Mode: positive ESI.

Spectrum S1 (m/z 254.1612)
m_z:70.0658; y:60; id:C4H8N+,
m_z:98.0606; y:56; id:C5H8NO+,
m_z:123.0919; y:51; id:C7H11N2+,
m_z:125.0712; y:79; id:C6H9N2O+,
m_z:167.1179; y:142; id:C9H15N2O+ (C2H5N3O lost),
m_z:190.0863; y:30,
m_z:194.1289; y:104; id:C10H16N3O+ (CH4N2O lost),
m_z:195.1129; y:999; id:C10H15N2O2+ (CH5N3 lost),
m_z:237.1348; y:34,
m_z:254.1614; y:719; id:C11H20N5O2+ precursor
Annotation: [M+H]+ of C11H19N5O2; a weak lead is Verpacamide A, NC(N)=NCCCC1NC(=O)C2CCCN2C1=O or something close to it. RT = 159 s.
Chance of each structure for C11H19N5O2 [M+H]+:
60% Verpacamide A, NC(N)=NCCCC1NC(=O)C2CCCN2C1=O
40% none of these

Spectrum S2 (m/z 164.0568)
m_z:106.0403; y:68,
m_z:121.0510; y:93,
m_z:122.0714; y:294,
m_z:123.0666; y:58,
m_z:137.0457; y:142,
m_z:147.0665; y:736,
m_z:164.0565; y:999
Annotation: Likely siloxane background ion. RT = 162 s

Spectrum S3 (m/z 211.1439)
m_z:70.0658; y:466; id:C4H8N+,
m_z:86.0970; y:502; id:C5H12N+,
m_z:98.0605; y:213; id:C5H8NO+,
m_z:134.0601; y:298; id:C8H8NO+ (C3H11NO lost),
m_z:138.1277; y:108; id:C9H16N+ (C2H3NO2 lost),
m_z:140.0706; y:96; id:C7H10NO2+ (C4H9N lost),
m_z:152.0706; y:967; id:C8H10NO2+ (C3H9N lost),
m_z:183.1492; y:153; id:C10H19N2O+ (CO lost),
m_z:193.0965; y:69,
m_z:211.1440; y:999; id:C11H19N2O2+ precursor
Annotation: [M+H]+ of C11H18N2O2; a weak lead is Cyclo(proline-leucine), CC(C)CC1NC(=O)C2CCCN2C1=O or something close to it. RT = 163 s.
Chance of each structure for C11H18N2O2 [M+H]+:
36% Cyclo(proline-leucine), CC(C)CC1NC(=O)C2CCCN2C1=O
64% none of these

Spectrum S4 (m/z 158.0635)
m_z:86.0606; y:59; id:C4H8NO+ (C3H4S lost),
m_z:88.0398; y:75,
m_z:98.0605; y:123; id:C5H8NO+ (C2H4S lost),
m_z:99.0267; y:33; id:C5H7S+ (C2H5NO lost),
m_z:116.0708; y:133,
m_z:125.0026; y:28,
m_z:127.0451; y:177,
m_z:140.0529; y:116; id:C7H10NS+ (H2O lost),
m_z:140.0701; y:54,
m_z:158.0634; y:999; id:C7H12NOS+ precursor
Annotation: [M+H]+ of C7H11NOS; a weak lead is 2-(2,4-dimethyl-1,3-thiazol-5-yl)ethanol, Cc1nc(C)c(CCO)s1 or something close to it. RT = 163 s.
Chance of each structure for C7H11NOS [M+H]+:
36% 2-(2,4-dimethyl-1,3-thiazol-5-yl)ethanol, Cc1nc(C)c(CCO)s1
64% none of these

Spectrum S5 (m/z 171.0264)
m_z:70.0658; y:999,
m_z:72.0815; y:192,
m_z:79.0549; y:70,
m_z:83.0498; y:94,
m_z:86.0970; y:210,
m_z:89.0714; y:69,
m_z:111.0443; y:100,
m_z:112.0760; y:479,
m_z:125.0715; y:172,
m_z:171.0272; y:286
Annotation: Unassigned. RT = 163 s

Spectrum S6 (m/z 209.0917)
m_z:94.0658; y:21,
m_z:122.0603; y:107; id:C7H8NO+ (C3H5NO2 lost),
m_z:150.0549; y:999; id:C8H8NO2+ (C2H5NO lost),
m_z:191.0817; y:67; id:C10H11N2O2+ (H2O lost),
m_z:203.9384; y:26,
m_z:209.0919; y:964; id:C10H13N2O3+ precursor
Annotation: Ion C10H13N2O3+, likely [M+H]+ of C10H12N2O3; structure open. RT = 166 s

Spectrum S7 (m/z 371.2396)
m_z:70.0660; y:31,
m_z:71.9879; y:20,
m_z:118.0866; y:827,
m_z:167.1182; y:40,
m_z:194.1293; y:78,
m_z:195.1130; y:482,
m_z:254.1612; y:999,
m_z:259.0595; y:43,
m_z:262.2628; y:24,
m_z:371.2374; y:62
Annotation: Small ions: 118.0866 C5H12NO2+. RT = 167 s

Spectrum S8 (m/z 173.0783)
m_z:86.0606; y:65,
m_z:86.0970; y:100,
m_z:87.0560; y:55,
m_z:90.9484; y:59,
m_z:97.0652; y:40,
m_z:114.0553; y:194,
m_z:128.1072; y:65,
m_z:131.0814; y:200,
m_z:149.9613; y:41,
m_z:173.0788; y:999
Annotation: Small ions: 131.0814 C5H11N2O2+, 114.0553 C5H8NO2+. RT = 172 s

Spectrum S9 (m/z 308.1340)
m_z:84.0450; y:53; id:C4H6NO+,
m_z:96.0449; y:94; id:C5H6NO+,
m_z:98.0605; y:62; id:C5H8NO+,
m_z:109.0288; y:30,
m_z:126.0552; y:177; id:C6H8NO2+,
m_z:138.0550; y:999; id:C7H8NO2+,
m_z:144.0656; y:201; id:C6H10NO3+,
m_z:168.0656; y:199; id:C8H10NO3+,
m_z:186.0761; y:172; id:C8H12NO4+,
m_z:276.1078; y:92; id:C11H18NO7+ (CH4O lost)
Annotation: [M+H]+ of C12H21NO8; a weak lead is COC1OC(CO)C(O)C(OC(C)C(=O)O)C1NC(C)=O or something close to it. RT = 173 s.
Chance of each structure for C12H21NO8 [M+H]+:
37% COC1OC(CO)C(O)C(OC(C)C(=O)O)C1NC(C)=O
63% none of these

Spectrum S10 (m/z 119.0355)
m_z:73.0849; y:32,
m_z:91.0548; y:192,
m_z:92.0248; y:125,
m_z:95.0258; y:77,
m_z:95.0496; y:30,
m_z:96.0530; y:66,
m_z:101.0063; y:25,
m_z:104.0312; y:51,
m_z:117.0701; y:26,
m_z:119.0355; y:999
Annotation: Neutral losses: HCN to 92.0248. Small ions: 92.0248 C4H2N3+. RT = 173 s

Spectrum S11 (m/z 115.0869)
m_z:70.0658; y:999; id:C4H8N+ (CH3NO lost),
m_z:79.0548; y:39,
m_z:95.0259; y:153,
m_z:97.0653; y:154,
m_z:97.0763; y:80; id:C5H9N2+ (H2O lost),
m_z:104.0310; y:83,
m_z:115.0869; y:249; id:C5H11N2O+ precursor
Annotation: Composition C5H11N2O+; not identified further. Likely class: Carboxylic acids and derivatives. This scan alone may not settle the call. RT = 174 s.
Chance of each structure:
31% 3-aminopiperidin-2-one, NC1CCCNC1=O as [M+H]+
25% Ornithine, NCCCC(N)C(=O)O as [M+H-H2O]+
6% prolinamide, NC(=O)C1CCCN1 as [M+H]+
38% none of these

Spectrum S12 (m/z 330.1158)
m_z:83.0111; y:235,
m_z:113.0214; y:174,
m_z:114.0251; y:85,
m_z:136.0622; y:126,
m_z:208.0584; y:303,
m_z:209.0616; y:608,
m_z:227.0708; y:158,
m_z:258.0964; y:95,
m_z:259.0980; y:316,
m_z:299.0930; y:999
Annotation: Ion C12H21NNaO8+, likely [M+Na]+ of C12H21NO8; structure open. Some main peaks are unassigned, so the spectrum may be mixed. RT = 175 s

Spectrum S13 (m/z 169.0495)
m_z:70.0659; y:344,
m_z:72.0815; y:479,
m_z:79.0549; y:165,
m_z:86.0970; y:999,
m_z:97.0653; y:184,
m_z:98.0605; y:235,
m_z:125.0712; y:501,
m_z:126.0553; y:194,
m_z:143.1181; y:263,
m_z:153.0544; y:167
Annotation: Small ions: 153.0544 C8H9O3+, 97.0653 C6H9O+. RT = 176 s

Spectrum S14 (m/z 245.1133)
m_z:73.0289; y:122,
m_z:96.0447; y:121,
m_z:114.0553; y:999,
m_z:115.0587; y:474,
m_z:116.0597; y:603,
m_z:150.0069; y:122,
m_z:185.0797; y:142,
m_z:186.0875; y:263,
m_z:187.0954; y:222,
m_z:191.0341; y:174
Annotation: Composition C10H17N2O5+; not identified further. This scan alone may not settle the call. RT = 176 s

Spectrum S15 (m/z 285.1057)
m_z:108.0425; y:23; id:C4H7NNaO+,
m_z:136.0369; y:47; id:C5H7NNaO2+,
m_z:138.0527; y:98; id:C5H9NNaO2+,
m_z:151.0843; y:46; id:C6H12N2NaO+,
m_z:167.0792; y:185; id:C6H12N2NaO2+,
m_z:170.0425; y:46; id:C5H9NNaO4+,
m_z:213.0847; y:56; id:C7H14N2NaO4+ (C3H4O2 lost),
m_z:223.1053; y:162; id:C9H16N2NaO3+ (CH2O3 lost),
m_z:267.0951; y:222; id:C10H16N2NaO5+ (H2O lost),
m_z:285.1057; y:999; id:C10H18N2NaO6+ precursor
Annotation: Ion C10H18N2NaO6+, likely [M+Na]+ of C10H18N2O6; structure open. RT = 177 s

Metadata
Organism or sample type: Streptomyces scabiei
Acquired on: Q Exactive
Sample: strain: 87.22; genotype: wild type; extract: ethyl acetate; medium: modified MYM agar
Dataset: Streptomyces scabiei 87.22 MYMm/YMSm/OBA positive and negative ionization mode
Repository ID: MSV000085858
